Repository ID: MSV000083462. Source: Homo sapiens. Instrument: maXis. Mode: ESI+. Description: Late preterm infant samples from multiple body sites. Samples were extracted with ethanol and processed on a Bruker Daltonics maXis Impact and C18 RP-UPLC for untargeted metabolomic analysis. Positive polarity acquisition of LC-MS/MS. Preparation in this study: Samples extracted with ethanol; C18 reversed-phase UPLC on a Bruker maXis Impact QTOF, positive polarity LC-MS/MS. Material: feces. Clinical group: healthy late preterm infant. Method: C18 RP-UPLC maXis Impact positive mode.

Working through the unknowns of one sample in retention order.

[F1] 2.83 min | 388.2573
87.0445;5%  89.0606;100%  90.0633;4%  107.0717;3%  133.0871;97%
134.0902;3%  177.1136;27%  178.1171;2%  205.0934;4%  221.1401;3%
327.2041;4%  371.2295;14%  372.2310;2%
[M+NH4]+ of C16H34O9, probably Octaethylene glycol, OCCOCCOCCOCCOCCOCCOCCOCCO. Class: Organooxygen compounds. Estimated probability 0.89.
Ranked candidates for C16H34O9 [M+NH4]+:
Octaethylene glycol, OCCOCCOCCOCCOCCOCCOCCOCCO (0.89)
not listed (0.11)
Assigned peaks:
m/z 371.2295 C16H35O9+
m/z 327.2041 C14H31O8+
m/z 177.1136 C8H17O4+
m/z 133.0871 C6H13O3+
m/z 89.0606 C4H9O2+
m/z 87.0445 C4H7O2+

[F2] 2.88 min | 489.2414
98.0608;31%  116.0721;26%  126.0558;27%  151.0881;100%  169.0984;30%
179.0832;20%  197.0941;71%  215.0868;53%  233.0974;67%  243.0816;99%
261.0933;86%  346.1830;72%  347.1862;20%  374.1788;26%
By mass alone: 116.0721 C5H10NO2+.

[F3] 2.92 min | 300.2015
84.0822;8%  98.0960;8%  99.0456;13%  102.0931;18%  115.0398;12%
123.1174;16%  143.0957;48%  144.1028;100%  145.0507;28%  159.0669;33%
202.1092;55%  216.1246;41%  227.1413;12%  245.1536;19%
By mass alone: 98.0960 C6H12N+, 84.0822 C5H10N+.

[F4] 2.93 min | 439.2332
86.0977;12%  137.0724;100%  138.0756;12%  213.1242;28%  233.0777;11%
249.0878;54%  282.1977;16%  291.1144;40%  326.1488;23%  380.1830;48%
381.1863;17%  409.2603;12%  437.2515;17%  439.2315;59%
Formula candidates: C24H31N4O4+ 0.15. By mass alone: 86.0977 C5H12N+.

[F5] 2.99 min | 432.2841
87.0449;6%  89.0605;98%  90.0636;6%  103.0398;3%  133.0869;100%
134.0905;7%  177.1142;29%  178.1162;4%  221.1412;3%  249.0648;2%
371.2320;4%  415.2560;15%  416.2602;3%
[M+NH4]+ of C18H38O10, probably Nonaethylene glycol, OCCOCCOCCOCCOCCOCCOCCOCCOCCO. Class: Organooxygen compounds. Estimated probability 0.87.
Ranked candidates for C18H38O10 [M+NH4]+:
Nonaethylene glycol, OCCOCCOCCOCCOCCOCCOCCOCCOCCO (0.87)
not listed (0.13)
Assigned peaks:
m/z 415.2560 C18H39O10+
m/z 177.1142 C8H17O4+
m/z 133.0869 C6H13O3+
m/z 89.0605 C4H9O2+
m/z 87.0449 C4H7O2+

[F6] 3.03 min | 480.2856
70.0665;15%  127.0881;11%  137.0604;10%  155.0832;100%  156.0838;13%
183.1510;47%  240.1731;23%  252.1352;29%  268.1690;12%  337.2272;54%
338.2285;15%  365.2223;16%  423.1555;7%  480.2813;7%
Tentatively CCC(C)C(NC(=O)C1CCCN1C(=O)CNC(=O)C1CCCN1)C(=O)N1CCCC1C(=O)O or a related isomer (C23H37N5O6, [M+H]+). Class: Polypeptides. Estimated probability 0.54.
Ranked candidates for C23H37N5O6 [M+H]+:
CCC(C)C(NC(=O)C1CCCN1C(=O)CNC(=O)C1CCCN1)C(=O)N1CCCC1C(=O)O (0.54)
CC(C)CC(NC(=O)C1CCCN1C(=O)CNC(=O)C1CCCN1)C(=O)N1CCCC1C(=O)O (in silico) (0.03)
not listed (0.43)
Assigned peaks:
m/z 480.2813 precursor
m/z 252.1352 C12H18N3O3+
m/z 183.1510 C10H19N2O+
m/z 155.0832 C7H11N2O2+
m/z 137.0604 C8H9O2+
m/z 127.0881 C6H11N2O+
m/z 70.0665 C4H8N+

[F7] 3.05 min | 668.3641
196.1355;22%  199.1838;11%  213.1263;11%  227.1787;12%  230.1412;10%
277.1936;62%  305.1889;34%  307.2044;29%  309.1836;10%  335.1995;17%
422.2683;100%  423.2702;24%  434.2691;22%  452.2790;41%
Formula candidates: C34H55NO10P+ 0.31; C41H50NO7+ 0.21.

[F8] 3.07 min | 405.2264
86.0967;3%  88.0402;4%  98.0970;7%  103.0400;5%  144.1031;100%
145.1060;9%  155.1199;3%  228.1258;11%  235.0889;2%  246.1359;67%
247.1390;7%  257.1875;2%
Likely formula C18H32N2O8 ([M+H]+, ion C18H33N2O8+). Class: Carboxylic acids and derivatives. Estimated probability 0.80.
Assigned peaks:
m/z 246.1359 C11H20NO5+
m/z 228.1258 C11H18NO4+
m/z 144.1031 C7H14NO2+
m/z 103.0400 C4H7O3+
m/z 98.0970 C6H12N+

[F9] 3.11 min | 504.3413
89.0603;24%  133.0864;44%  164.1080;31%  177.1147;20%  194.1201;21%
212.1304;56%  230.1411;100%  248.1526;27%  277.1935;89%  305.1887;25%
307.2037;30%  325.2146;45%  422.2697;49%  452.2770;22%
The ion is C22H50NO11+. This scan alone may not settle the call. Estimated probability 0.95.
Assigned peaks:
m/z 277.1935 C21H25+
m/z 248.1526 C11H22NO5+
m/z 230.1411 C11H20NO4+
m/z 212.1304 C11H18NO3+
m/z 194.1201 C11H16NO2+
m/z 164.1080 C10H14NO+
m/z 133.0864 C6H13O3+
m/z 89.0603 C4H9O2+

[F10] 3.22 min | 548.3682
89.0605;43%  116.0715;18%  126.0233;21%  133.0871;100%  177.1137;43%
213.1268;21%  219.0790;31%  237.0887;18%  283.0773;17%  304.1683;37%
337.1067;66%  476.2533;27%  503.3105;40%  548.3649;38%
Likely formula C24H50O12 ([M+NH4]+, ion C24H54NO12+). Class: Organooxygen compounds. This scan alone may not settle the call. Estimated probability 0.73.
Ranked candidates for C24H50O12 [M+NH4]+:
CCOCCOCCOCCOCCOCCOCCOCCOCCOCCOCCOCCO (in silico) (0.11)
not listed (0.89)
Assigned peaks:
m/z 548.3649 precursor
m/z 503.3105 C22H47O12+
m/z 219.0790 C16H11O+
m/z 213.1268 C15H17O+
m/z 177.1137 C8H17O4+
m/z 133.0871 C6H13O3+
m/z 89.0605 C4H9O2+

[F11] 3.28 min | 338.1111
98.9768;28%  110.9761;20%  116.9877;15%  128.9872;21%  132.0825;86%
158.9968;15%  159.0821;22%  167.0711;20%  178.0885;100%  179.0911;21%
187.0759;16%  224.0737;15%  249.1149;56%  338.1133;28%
Formula candidates: C11H21N3O7P+ 0.09.

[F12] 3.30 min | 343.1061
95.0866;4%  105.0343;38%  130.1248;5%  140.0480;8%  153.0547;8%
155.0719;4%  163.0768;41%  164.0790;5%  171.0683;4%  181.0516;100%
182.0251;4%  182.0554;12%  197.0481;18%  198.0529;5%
Tentatively COc1cc(C(=O)OCC2OC(O)C(O)C(O)C2O)cc(OC)c1O or a related isomer (C15H20O10, [M+H-H2O]+). Estimated probability 0.51.
Ranked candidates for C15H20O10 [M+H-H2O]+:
COc1cc(C(=O)OCC2OC(O)C(O)C(O)C2O)cc(OC)c1O (0.30)
Benzoic acid + 1O, 2MeO, O-Hex, COc1cc(C(=O)OC2OC(CO)C(O)C(O)C2O)cc(OC)c1O (0.08)
COc1cc(C(=O)OC2C(O)OC(CO)C(O)C2O)cc(OC)c1O (0.05)
COc1cc(C(=O)OC2C(O)C(O)OC(CO)C2O)cc(OC)c1O (in silico) (0.04)
not listed (0.53)
Assigned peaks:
m/z 181.0516 C9H9O4+
m/z 163.0768 C10H11O2+
m/z 155.0719 C8H11O3+
m/z 153.0547 C8H9O3+
m/z 105.0343 C7H5O+
m/z 95.0866 C7H11+

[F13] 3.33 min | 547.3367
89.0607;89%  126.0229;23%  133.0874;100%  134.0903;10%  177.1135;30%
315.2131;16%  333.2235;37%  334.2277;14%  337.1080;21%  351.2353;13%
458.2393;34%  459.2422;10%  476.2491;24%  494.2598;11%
[M+H]+ of C24H50O13, probably dodecaethylene glycol, OCCOCCOCCOCCOCCOCCOCCOCCOCCOCCOCCOCCO. This scan alone may not settle the call. Estimated probability 0.76.
Ranked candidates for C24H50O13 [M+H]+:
dodecaethylene glycol, OCCOCCOCCOCCOCCOCCOCCOCCOCCOCCOCCOCCO (0.76)
OCCOCCOCCOCCOCCOCCCCOCCOCCOCCOCCOCCOO (0.06)
not listed (0.18)
Assigned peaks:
m/z 351.2353 C17H35O7+
m/z 177.1135 C8H17O4+
m/z 133.0874 C6H13O3+
m/z 89.0607 C4H9O2+

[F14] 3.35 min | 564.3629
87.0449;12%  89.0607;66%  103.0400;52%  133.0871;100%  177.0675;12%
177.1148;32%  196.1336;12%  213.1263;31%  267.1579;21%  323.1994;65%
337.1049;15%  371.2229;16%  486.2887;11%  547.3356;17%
Tentative composition C24H54NO13+. Class: Organooxygen compounds. Estimated probability 0.85.
Assigned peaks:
m/z 547.3356 C24H51O13+
m/z 486.2887 C21H44NO11+
m/z 267.1579 C15H23O4+
m/z 213.1263 C15H17O+
m/z 196.1336 C11H18NO2+
m/z 133.0871 C6H13O3+
m/z 103.0400 C4H7O3+
m/z 89.0607 C4H9O2+
m/z 87.0449 C4H7O2+

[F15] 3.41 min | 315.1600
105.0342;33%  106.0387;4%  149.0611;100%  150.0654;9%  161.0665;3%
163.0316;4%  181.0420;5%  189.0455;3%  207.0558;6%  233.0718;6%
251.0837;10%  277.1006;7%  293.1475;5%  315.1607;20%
Tentative composition C19H23O4+. Estimated probability 0.50.
Assigned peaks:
m/z 315.1607 precursor
m/z 149.0611 C9H9O2+
m/z 105.0342 C7H5O+

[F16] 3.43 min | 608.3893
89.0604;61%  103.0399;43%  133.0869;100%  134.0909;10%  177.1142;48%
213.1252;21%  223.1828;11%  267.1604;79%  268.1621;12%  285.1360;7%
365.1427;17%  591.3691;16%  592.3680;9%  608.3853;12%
[M+NH4]+ of C26H54O14; best candidate, uncertain: HO-PEG13-OH, OCCOCCOCCOCCOCCOCCOCCOCCOCCOCCOCCOCCOCCO. Class: Organooxygen compounds. Estimated probability 0.59.
Ranked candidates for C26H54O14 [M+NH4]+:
HO-PEG13-OH, OCCOCCOCCOCCOCCOCCOCCOCCOCCOCCOCCOCCOCCO (0.59)
not listed (0.41)
Assigned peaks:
m/z 608.3853 precursor
m/z 285.1360 C14H21O6+
m/z 267.1604 C15H23O4+
m/z 177.1142 C8H17O4+
m/z 133.0869 C6H13O3+
m/z 103.0399 C4H7O3+
m/z 89.0604 C4H9O2+

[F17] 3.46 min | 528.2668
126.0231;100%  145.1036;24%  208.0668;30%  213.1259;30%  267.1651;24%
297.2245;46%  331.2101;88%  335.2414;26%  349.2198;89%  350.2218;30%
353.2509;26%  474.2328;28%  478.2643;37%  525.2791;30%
Likely formula C26H41NO8S ([M+H]+, ion C26H42NO8S+). Estimated probability 0.74.
Assigned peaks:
m/z 474.2328 C26H36NO5S+
m/z 267.1651 C12H27O4S+
m/z 213.1259 C15H17O+
m/z 208.0668 C7H14NO4S+
m/z 126.0231 C2H8NO3S+

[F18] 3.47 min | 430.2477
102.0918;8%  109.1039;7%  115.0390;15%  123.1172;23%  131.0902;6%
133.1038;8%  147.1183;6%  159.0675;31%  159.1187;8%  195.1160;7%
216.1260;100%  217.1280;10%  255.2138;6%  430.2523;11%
Likely formula C21H35NO8 ([M+H]+, ion C21H36NO8+). This scan alone may not settle the call. Estimated probability 0.72.
Ranked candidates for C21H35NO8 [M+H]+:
COC(=O)CCC(=O)OCCN1C(C)(C)CC(OC(=O)CCC(=O)OC)CC1(C)C (0.25)
CC1(C)CC(OC(=O)CCCC(=O)O)CC(C)(C)N1CCOC(=O)CCCC(=O)O (in silico) (0.05)
not listed (0.70)
Assigned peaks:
m/z 255.2138 C19H27+
m/z 216.1260 C10H18NO4+
m/z 195.1160 C15H15+
m/z 159.1187 C12H15+
m/z 159.0675 C7H11O4+
m/z 147.1183 C11H15+
m/z 123.1172 C9H15+
m/z 115.0390 C5H7O3+
m/z 102.0918 C5H12NO+

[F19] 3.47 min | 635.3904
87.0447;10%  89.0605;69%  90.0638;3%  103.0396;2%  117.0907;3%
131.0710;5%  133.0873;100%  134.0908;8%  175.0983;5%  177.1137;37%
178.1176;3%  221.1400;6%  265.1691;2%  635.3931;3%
[M+H]+ of C28H58O15, probably HO-PEG14-OH, OCCOCCOCCOCCOCCOCCOCCOCCOCCOCCOCCOCCOCCOCCO. Class: Organooxygen compounds. Estimated probability 0.81.
Ranked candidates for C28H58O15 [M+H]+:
HO-PEG14-OH, OCCOCCOCCOCCOCCOCCOCCOCCOCCOCCOCCOCCOCCOCCO (0.81)
not listed (0.19)
Assigned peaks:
m/z 635.3931 precursor
m/z 221.1400 C10H21O5+
m/z 177.1137 C8H17O4+
m/z 175.0983 C8H15O4+
m/z 133.0873 C6H13O3+
m/z 131.0710 C6H11O3+
m/z 89.0605 C4H9O2+
m/z 87.0447 C4H7O2+

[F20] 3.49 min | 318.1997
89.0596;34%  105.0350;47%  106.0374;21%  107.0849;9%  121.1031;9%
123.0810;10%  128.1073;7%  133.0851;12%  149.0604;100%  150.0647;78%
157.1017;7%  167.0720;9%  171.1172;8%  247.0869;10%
By mass alone: 121.1031 C9H13+, 89.0596 C4H9O2+.

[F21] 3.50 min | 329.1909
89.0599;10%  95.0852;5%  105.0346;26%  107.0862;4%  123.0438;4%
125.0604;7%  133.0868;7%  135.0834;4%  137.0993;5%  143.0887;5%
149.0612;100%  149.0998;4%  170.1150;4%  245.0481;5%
Formula candidates: C16H29N2O3S+ 0.23. By mass alone: 89.0599 C4H9O2+.

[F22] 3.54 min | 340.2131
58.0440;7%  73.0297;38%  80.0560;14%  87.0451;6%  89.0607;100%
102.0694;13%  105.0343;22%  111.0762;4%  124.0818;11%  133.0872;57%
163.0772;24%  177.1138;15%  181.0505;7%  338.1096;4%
Formula candidates: C18H30NO5+ 0.69. If C18H30NO5+: fragment formulas: 181.0505 C9H9O4+, 163.0772 C10H11O2+, 105.0343 C7H5O+, 87.0451 C4H7O2+, 73.0297 C3H5O2+.

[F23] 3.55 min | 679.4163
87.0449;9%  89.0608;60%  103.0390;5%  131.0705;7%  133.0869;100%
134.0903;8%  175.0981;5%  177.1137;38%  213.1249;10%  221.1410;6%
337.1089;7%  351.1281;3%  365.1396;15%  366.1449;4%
[M+H]+ of C30H62O16; best candidate, uncertain: HO-PEG15-OH, OCCOCCOCCOCCOCCOCCOCCOCCOCCOCCOCCOCCOCCOCCOCCO. Class: Organooxygen compounds. Estimated probability 0.60.
Ranked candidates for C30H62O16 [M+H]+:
HO-PEG15-OH, OCCOCCOCCOCCOCCOCCOCCOCCOCCOCCOCCOCCOCCOCCOCCO (0.60)
not listed (0.40)
Assigned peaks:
m/z 221.1410 C10H21O5+
m/z 177.1137 C8H17O4+
m/z 175.0981 C8H15O4+
m/z 133.0869 C6H13O3+
m/z 131.0705 C6H11O3+
m/z 103.0390 C4H7O3+
m/z 89.0608 C4H9O2+
m/z 87.0449 C4H7O2+

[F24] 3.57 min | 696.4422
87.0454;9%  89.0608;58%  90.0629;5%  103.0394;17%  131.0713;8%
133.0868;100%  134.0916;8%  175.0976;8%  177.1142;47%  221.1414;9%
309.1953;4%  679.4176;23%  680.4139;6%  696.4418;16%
[M+NH4]+ of C30H62O16, probably HO-PEG15-OH, OCCOCCOCCOCCOCCOCCOCCOCCOCCOCCOCCOCCOCCOCCOCCO. This scan alone may not settle the call. Estimated probability 0.72.
Ranked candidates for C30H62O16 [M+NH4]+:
HO-PEG15-OH, OCCOCCOCCOCCOCCOCCOCCOCCOCCOCCOCCOCCOCCOCCOCCO (0.72)
not listed (0.28)
Assigned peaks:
m/z 696.4418 precursor
m/z 680.4139 C29H62NO16+
m/z 679.4176 C30H63O16+
m/z 177.1142 C8H17O4+
m/z 175.0976 C8H15O4+
m/z 133.0868 C6H13O3+
m/z 131.0713 C6H11O3+
m/z 103.0394 C4H7O3+
m/z 89.0608 C4H9O2+
m/z 87.0454 C4H7O2+

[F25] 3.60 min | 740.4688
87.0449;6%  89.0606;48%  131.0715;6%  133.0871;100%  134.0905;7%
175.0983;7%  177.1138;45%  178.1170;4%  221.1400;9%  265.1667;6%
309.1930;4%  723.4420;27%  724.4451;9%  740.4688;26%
[M+NH4]+ of C32H66O17; best candidate, uncertain: HO-PEG16-OH, OCCOCCOCCOCCOCCOCCOCCOCCOCCOCCOCCOCCOCCOCCOCCOCCO. Class: Organooxygen compounds. Estimated probability 0.69.
Ranked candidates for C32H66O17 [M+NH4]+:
HO-PEG16-OH, OCCOCCOCCOCCOCCOCCOCCOCCOCCOCCOCCOCCOCCOCCOCCOCCO (0.69)
not listed (0.31)
Assigned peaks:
m/z 740.4688 precursor
m/z 723.4420 C32H67O17+
m/z 309.1930 C14H29O7+
m/z 265.1667 C12H25O6+
m/z 221.1400 C10H21O5+
m/z 177.1138 C8H17O4+
m/z 175.0983 C8H15O4+
m/z 133.0871 C6H13O3+
m/z 131.0715 C6H11O3+
m/z 89.0606 C4H9O2+
m/z 87.0449 C4H7O2+

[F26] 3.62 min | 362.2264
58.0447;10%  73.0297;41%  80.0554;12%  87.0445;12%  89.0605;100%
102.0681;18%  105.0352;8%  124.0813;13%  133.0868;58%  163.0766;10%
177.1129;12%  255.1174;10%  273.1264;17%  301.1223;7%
By mass alone: 89.0605 C4H9O2+, 87.0445 C4H7O2+, 73.0297 C3H5O2+.

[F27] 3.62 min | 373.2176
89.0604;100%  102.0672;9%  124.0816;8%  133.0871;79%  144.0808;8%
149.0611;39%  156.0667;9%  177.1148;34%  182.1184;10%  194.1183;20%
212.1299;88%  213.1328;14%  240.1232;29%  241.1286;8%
Formula candidates: C18H33N2O4S+ 0.16. By mass alone: 89.0604 C4H9O2+.

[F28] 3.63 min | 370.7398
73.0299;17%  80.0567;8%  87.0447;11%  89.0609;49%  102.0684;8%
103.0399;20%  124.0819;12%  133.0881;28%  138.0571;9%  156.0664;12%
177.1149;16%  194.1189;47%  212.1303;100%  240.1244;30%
By mass alone: 89.0609 C4H9O2+, 87.0447 C4H7O2+, 73.0299 C3H5O2+.

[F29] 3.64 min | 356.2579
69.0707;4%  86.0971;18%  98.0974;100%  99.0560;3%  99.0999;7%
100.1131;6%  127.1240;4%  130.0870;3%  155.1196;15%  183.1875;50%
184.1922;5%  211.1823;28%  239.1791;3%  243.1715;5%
Tentative composition C18H34N3O4+. Estimated probability 0.70.
Assigned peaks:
m/z 243.1715 C12H23N2O3+
m/z 211.1823 C12H23N2O+
m/z 183.1875 C11H23N2+
m/z 155.1196 C8H15N2O+
m/z 100.1131 C6H14N+
m/z 98.0974 C6H12N+
m/z 86.0971 C5H12N+
m/z 69.0707 C5H9+
